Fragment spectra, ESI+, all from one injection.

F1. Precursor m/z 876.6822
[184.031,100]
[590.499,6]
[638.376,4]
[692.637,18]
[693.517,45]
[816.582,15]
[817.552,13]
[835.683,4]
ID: A weak lead: PC O-44:6, C52H94NO7P, [M+H]+. A better scan would help confirm this. Confidence 0.64. Eluted at 23.2 min.

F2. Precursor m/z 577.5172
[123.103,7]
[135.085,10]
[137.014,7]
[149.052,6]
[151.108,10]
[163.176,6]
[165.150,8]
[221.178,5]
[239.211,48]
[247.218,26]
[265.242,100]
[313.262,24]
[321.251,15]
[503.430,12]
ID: Ion formula C37H69O4+; adduct and structure open. A better scan would help confirm this. Some main peaks are unassigned, so the spectrum may be mixed. Eluted at 23.2 min.

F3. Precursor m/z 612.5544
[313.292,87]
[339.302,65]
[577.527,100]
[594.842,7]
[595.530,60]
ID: Tentative composition C37H74NO5+. Some main peaks are unassigned, so the spectrum may be mixed. Eluted at 23.2 min.

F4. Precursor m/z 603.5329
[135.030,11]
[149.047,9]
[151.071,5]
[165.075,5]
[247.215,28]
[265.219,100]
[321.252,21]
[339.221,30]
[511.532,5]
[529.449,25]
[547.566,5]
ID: Ion formula C39H71O4+; adduct and structure open. A better scan would help confirm this. Eluted at 23.3 min.

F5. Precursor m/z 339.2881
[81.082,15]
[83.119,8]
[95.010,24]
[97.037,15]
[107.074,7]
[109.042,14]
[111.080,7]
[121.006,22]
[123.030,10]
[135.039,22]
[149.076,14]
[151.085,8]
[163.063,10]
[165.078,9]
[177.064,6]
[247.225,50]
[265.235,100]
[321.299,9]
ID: Ion formula C21H39O3+; adduct and structure open. A better scan would help confirm this. Some main peaks are unassigned, so the spectrum may be mixed. Eluted at 23.3 min.

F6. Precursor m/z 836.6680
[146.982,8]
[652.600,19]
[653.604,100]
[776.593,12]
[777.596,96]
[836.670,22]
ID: Likely the lipid SM 42:2;O2 (C47H93N2O6P, [M+Na]+). What was isolated is the M+1 isotope of that ion. Confidence 0.83. Eluted at 23.5 min.

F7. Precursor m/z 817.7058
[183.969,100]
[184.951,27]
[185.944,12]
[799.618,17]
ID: Tentative composition C47H96N2O6P+. What was isolated is the M+2 isotope of that ion. Eluted at 23.5 min.

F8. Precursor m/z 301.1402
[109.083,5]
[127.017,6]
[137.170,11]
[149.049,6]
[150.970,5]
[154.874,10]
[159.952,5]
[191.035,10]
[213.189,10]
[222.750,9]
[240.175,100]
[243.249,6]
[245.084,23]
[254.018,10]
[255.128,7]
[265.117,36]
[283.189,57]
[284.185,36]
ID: Ion formula C16H22NaO4+; adduct and structure open. Another ion of the same compound would help confirm this. Eluted at 23.6 min.

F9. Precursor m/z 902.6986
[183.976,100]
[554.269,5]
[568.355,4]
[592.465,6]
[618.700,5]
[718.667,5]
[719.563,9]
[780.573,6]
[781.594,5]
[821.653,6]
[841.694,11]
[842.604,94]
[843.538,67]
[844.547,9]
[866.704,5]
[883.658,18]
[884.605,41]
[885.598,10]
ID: Tentative composition C54H97NO7P+. A better scan would help confirm this. Eluted at 23.6 min.

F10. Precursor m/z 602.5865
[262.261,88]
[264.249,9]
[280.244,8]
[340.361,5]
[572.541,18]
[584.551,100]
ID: A weak lead: Cer 40:2;O2, C40H77NO3, [M+H-H2O]+. A better scan would help confirm this. Confidence 0.62. Eluted at 23.7 min.
Annotated peaks: 572.541 C38H70NO2+ (C2H6 lost); 584.551 C40H72O2+•

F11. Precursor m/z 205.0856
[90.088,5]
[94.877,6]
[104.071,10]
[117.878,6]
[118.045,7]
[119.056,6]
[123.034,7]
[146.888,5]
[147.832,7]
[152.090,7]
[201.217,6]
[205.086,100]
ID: Tentative composition C12H13O3+. A better scan would help confirm this. Eluted at 23.7 min.

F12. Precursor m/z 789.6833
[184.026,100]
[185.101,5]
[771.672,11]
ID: Tentative composition C45H94N2O6P+. A better scan would help confirm this. Eluted at 23.7 min.

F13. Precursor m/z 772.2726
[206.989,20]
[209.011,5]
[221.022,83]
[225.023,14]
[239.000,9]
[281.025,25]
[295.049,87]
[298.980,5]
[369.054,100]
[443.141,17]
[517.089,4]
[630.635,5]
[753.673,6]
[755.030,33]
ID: Likely siloxane background ion. A better scan would help confirm this. Confidence 0.93. Eluted at 23.8 min.

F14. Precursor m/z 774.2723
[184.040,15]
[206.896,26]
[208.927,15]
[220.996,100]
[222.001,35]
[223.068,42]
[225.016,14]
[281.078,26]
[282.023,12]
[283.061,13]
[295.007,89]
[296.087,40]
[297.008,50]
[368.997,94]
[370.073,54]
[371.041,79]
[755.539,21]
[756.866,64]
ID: Likely siloxane background ion. A better scan would help confirm this. Confidence 0.93. Eluted at 23.8 min.

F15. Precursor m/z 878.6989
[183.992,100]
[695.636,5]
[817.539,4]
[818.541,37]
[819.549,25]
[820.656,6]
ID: Tentative composition C52H97NO7P+. A better scan would help confirm this. Confidence 0.79. Eluted at 24.0 min.
Annotated peaks: 183.992 C7H5O4P+•; 695.636 C47H83O3+; 820.656 C49H91NO6P+ (C3H6O lost)

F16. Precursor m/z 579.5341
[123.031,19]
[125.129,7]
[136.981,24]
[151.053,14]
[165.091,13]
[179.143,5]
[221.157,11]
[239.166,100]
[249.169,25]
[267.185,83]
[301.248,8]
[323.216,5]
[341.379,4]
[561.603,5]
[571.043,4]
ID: Ion formula C37H71O4+; adduct and structure open. A better scan would help confirm this. Eluted at 24.1 min.

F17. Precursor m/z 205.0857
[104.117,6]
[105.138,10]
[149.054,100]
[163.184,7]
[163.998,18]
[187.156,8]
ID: Tentative composition C12H13O3+. A better scan would help confirm this. Some main peaks are unassigned, so the spectrum may be mixed. Eluted at 24.1 min.

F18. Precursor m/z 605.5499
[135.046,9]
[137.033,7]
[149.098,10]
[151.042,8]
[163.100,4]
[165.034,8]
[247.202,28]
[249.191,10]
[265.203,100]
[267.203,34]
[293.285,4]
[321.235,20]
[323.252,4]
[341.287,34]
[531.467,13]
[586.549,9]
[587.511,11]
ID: Tentative composition C39H73O4+. Some main peaks are unassigned, so the spectrum may be mixed. Eluted at 24.2 min.

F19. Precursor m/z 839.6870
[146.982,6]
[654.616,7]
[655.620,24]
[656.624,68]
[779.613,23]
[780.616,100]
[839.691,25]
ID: Tentative composition C47H95N2NaO6P+. What was isolated is the M+2 isotope of that ion. Confidence 0.64. Eluted at 24.3 min.

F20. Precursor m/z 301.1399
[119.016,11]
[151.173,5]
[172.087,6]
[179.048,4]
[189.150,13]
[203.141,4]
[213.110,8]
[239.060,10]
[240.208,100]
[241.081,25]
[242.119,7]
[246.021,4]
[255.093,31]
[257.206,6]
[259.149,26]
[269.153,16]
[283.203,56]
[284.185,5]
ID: Tentative composition C16H22NaO4+. Another ion of the same compound would help confirm this. Eluted at 24.3 min.

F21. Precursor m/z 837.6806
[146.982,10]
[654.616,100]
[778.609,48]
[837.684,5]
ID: Likely the lipid SM 42:1;O2 (C47H95N2O6P, [M+Na]+). Confidence 0.83. Eluted at 24.3 min.
Annotated peaks: 146.982 C2H5NaO4P+; 778.609 C44H86NNaO6P+ (C3H9N lost); 837.684 C47H95N2NaO6P+ (precursor)

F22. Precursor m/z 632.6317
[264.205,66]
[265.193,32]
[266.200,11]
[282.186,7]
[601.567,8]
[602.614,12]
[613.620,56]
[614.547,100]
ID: Ion formula C42H82NO2+; adduct and structure open. A better scan would help confirm this. Some main peaks are unassigned, so the spectrum may be mixed. Eluted at 24.4 min.

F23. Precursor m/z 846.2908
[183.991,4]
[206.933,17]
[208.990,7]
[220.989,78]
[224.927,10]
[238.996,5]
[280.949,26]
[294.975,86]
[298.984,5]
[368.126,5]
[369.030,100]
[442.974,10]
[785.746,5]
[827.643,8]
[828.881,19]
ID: Likely siloxane background ion. A better scan would help confirm this. Confidence 0.93. Eluted at 24.5 min.

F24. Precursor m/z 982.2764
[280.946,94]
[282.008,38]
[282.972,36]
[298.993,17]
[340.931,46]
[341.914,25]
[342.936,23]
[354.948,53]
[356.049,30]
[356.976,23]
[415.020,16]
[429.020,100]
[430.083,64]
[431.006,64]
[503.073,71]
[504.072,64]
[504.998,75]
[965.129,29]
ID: Tentative composition C43H52NO25+. A better scan would help confirm this. Confidence 0.65. Eluted at 24.5 min.
Annotated peaks: 282.008 C7H8NO11+; 415.020 C8H15O19+; 430.083 C13H20NO15+; 503.073 C12H23O21+

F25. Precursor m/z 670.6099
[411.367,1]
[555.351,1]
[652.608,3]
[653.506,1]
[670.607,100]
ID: Likely inorganic or metal-containing ion. Confidence 0.65. Eluted at 24.6 min.

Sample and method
Mass spectrometer: LTQ Velos ETD
This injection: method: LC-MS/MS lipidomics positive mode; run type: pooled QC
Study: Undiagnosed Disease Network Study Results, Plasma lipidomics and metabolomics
